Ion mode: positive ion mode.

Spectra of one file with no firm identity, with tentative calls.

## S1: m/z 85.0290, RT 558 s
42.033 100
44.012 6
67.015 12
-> Ion formula probably C4H5O2+. Possibly formed in the source. Much of the strong signal is not assigned to this ion.

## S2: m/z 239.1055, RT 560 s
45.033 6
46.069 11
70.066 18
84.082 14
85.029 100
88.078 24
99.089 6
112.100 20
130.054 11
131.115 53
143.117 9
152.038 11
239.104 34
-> [M+H]+ of C8H18N2O4S, probably 4-(2-Hydroxyethyl)-1-piperazineethanesulfonic acid, O=S(=O)(O)CCN1CCN(CCO)CC1. Class: Diazinanes. Estimated probability 0.79.
Fragment ions: 45.033: C2H5O+ (C6H14N2O3S lost); 70.066: C4H8N+ (C4H11NO4S lost); 84.082: C5H10N+ (C3H9NO4S lost); 85.029: C4H5O2+ (C4H14N2O2S lost); 143.117: C7H15N2O+ (CH4O3S lost); 152.038: C4H10NO3S+ (C4H9NO lost); 239.104: C8H19N2O4S+ (precursor)
Possible structures for C8H18N2O4S [M+H]+ (probability): 4-(2-Hydroxyethyl)-1-piperazineethanesulfonic acid, O=S(=O)(O)CCN1CCN(CCO)CC1 0.79; other 0.21

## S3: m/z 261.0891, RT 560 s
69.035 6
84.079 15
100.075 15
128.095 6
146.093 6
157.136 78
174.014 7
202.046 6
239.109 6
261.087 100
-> Composition C8H18N2NaO4S+; not identified further. This ion alone may not settle the call.

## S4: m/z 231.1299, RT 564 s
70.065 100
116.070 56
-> Composition C10H19N2O4+; not identified further. Class: Carboxylic acids and derivatives. Estimated probability 0.98.
Fragment ions: 70.065: C4H8N+ (C6H11NO4 lost); 116.070: C5H10NO2+ (C5H9NO2 lost)

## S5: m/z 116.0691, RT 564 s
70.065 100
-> Composition C5H10NO2+; not identified further. Class: Carboxylic acids and derivatives. Possibly formed in the source. Estimated probability 1.00.
Fragment ions: 70.065: C4H8N+ (CH2O2 lost)

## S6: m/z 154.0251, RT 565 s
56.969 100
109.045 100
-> Ion formula probably C5H9KNO2+. This ion alone may not settle the call. Much of the strong signal is not assigned to this ion.

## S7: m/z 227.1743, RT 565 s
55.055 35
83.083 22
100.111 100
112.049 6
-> Likely formula C12H22N2O2 ([M+H]+, ion C12H23N2O2+). Estimated probability 0.79.
Fragment ions: 55.055: C4H7+ (C8H16N2O2 lost); 100.111: C6H14N+ (C6H9NO2 lost)

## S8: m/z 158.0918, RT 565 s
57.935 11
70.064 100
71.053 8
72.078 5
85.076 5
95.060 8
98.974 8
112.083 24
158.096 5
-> Ion formula probably C6H12N3O2+. This spectrum alone may not be enough to confirm it. Estimated probability 0.60.
Fragment ions: 70.064: C4H8N+ (C2H4N2O2 lost); 85.076: C4H9N2+ (C2H3NO2 lost); 95.060: C5H7N2+ (CH5NO2 lost)

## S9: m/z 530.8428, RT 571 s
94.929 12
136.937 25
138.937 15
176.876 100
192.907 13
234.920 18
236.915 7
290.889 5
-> Reads as inorganic or metal-containing ion. Estimated probability 0.80.

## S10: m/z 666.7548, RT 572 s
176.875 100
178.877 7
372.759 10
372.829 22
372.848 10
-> Reads as inorganic or metal-containing ion. Estimated probability 0.80.

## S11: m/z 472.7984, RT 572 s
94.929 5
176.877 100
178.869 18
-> Reads as inorganic or metal-containing ion. Estimated probability 0.80.

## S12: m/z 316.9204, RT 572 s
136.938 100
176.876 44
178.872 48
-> Reads as inorganic or metal-containing ion. Estimated probability 0.80.

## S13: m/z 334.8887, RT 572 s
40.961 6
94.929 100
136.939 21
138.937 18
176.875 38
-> Reads as inorganic or metal-containing ion. Estimated probability 0.80.

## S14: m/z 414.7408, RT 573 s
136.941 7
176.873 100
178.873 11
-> Reads as inorganic or metal-containing ion. Estimated probability 0.80.

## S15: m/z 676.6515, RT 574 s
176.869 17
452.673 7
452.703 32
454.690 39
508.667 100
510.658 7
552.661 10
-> Reads as inorganic or metal-containing ion. Estimated probability 0.80.

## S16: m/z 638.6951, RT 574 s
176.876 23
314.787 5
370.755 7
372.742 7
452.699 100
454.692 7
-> Reads as inorganic or metal-containing ion. Estimated probability 0.80.

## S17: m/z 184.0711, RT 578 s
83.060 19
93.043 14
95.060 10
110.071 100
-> Tentatively 2-formamido-3-(1H-imidazol-5-yl)propanoic acid, O=CNC(Cc1cnc[nH]1)C(=O)O (C7H9N3O3, [M+H]+). Class: Carboxylic acids and derivatives. Estimated probability 0.64.
Fragment ions: 83.060: C4H7N2+ (C3H3NO3 lost); 95.060: C5H7N2+ (C2H3NO3 lost); 110.071: C5H8N3+ (C2H2O3 lost)
Possible structures for C7H9N3O3 [M+H]+ (probability): 2-formamido-3-(1H-imidazol-5-yl)propanoic acid, O=CNC(Cc1cnc[nH]1)C(=O)O 0.64; other 0.36

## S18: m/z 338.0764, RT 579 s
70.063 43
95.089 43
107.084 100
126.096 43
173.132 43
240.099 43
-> A weak lead: LPC 2:0, C10H22NO7P, [M+K]+. This ion alone may not settle the call. Estimated probability 0.70.
Fragment ions: 70.063: C4H8N+; 107.084: C8H11+

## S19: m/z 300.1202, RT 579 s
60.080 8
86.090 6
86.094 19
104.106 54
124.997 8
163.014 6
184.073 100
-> Likely the lipid LPC 2:0 (C10H22NO7P, [M+H]+). Estimated probability 0.79.
Fragment ions: 60.080: C3H10N+; 104.106: C5H14NO+ (C5H9O6P lost); 163.014: C5H8O4P+ (C5H15NO3 lost); 184.073: C5H15NO4P+ (C5H8O3 lost)

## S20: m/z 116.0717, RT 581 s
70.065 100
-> [M+H]+ of C5H9NO2, probably Proline, O=C(O)C1CCCN1. Class: Carboxylic acids and derivatives. Estimated probability 0.81.
Fragment ions: 70.065: C4H8N+ pyrrolinium (proline/pyrrolidine immonium)
Possible structures for C5H9NO2 [M+H]+ (probability): Proline, O=C(O)C1CCCN1 0.81; other 0.19

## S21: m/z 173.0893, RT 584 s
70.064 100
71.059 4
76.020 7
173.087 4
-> Likely formula C7H12N2O3 ([M+H]+, ion C7H13N2O3+). Class: Carboxylic acids and derivatives. Estimated probability 0.82.
Fragment ions: 70.064: C4H8N+ (C3H5NO3 lost); 71.059: C3H7N2+ (C4H6O3 lost)
Possible structures for C7H12N2O3 [M+H]+ (probability): Glycyl-L-proline, NCC(=O)N1CCCC1C(=O)O 0.16; other 0.84

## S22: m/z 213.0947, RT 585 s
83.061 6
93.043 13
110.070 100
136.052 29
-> [M+H]+ of C8H12N4O3; a weak lead is Histidylglycine, NC(Cc1c[nH]cn1)C(=O)NCC(=O)O or something close to it. Class: Carboxylic acids and derivatives. Estimated probability 0.68.
Fragment ions: 83.061: C4H7N2+ (C4H6N2O3 lost); 110.070: C5H8N3+ (C3H5NO3 lost)
Possible structures for C8H12N4O3 [M+H]+ (probability): Histidylglycine, NC(Cc1c[nH]cn1)C(=O)NCC(=O)O 0.68; other 0.32

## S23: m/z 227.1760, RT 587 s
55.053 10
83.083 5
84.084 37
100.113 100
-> Likely formula C12H22N2O2 ([M+H]+, ion C12H23N2O2+). Estimated probability 0.78.
Fragment ions: 55.053: C4H7+ (C8H16N2O2 lost); 100.113: C6H14N+ (C6H9NO2 lost)

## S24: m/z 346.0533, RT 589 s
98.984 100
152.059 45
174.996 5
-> Ion formula probably C10H13N5O7P+. Estimated probability 0.78.
Possible structures for C10H12N5O7P [M+H]+ (probability): NC1=NC(=O)C2N=CN(C3OC4COP(=O)(O)OC4C3O)C2=N1 0.30; other 0.70

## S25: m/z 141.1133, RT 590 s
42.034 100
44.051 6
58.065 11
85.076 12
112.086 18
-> Tentatively Methenamine, C1N2CN3CN1CN(C2)C3 (C6H12N4, [M+H]+). Estimated probability 0.52.
Fragment ions: 42.034: C2H4N+ (C4H9N3 lost); 44.051: C2H6N+ (C4H7N3 lost); 58.065: C3H8N+ (C3H5N3 lost); 85.076: C4H9N2+ (C2H4N2 lost); 112.086: C5H10N3+ (CH3N lost)
Possible structures for C6H12N4 [M+H]+ (probability): Methenamine, C1N2CN3CN1CN(C2)C3 0.52; 1,3,5,7-tetrazatricyclo[5.1.1.13,5]decane, C1N2CN1CN1CN(C1)C2 0.23; 1,2,5,7-tetrazatricyclo[3.3.1.13,7]decane, C1C2CN3CN1CN(C3)N2 0.03; 1,3,5-triazatricyclo[3.3.1.03,7]nonan-7-amine, NC12CN3CN(CN1C3)C2 0.03; other 0.19
